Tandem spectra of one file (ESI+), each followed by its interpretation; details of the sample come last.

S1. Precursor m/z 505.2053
110.072	3.8
120.080	8.3
151.082	6.3
159.094	6.3
175.119	3.8
199.021	13.3 "C6H8NaO6+"
245.133	3.6
329.173	100.0 "C18H26NaO4+"
330.177	21.0
355.262	17.1
363.148	4.2
373.274	5.6
450.264	4.3
505.204	46.3 "precursor"
Result: C24H34NaO10+; most likely C24H34O10 as [M+Na]+. No structure assigned. RT 4.6 min.

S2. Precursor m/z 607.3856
141.015	4.6
151.075	100.0 "C9H11O2+"
152.079	9.2
175.076	63.1 "C11H11O2+"
176.080	6.5
216.079	10.9 "C13H12O3+•"
217.086	47.7 "C13H13O3+"
218.089	5.9
247.095	31.0
248.097	4.5
291.087	27.1 "C15H15O6+"
431.350	5.7
496.354	42.5 "C32H48O4+•"
497.357	15.8
Result: Best ion formula, uncertain: C34H55O9+. This ion alone may not settle the call. RT 6.4 min.

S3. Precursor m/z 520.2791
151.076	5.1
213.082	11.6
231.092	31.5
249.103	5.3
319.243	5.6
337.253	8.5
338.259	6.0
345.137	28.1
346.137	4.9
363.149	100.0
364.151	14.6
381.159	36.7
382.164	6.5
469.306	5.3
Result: Best ion formula, uncertain: C25H38N5O7+. The call may need more than this one scan. RT 4.5 min.

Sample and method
Source: Mus musculus
Mass spectrometer: impact
Study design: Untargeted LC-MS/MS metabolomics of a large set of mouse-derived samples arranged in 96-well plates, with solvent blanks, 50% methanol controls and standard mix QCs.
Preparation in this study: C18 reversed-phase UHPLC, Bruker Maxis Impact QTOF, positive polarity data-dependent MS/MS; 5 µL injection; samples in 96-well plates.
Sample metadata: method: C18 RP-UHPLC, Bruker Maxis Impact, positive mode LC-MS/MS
Keywords: GNPS, Metabolomics, mus musculus
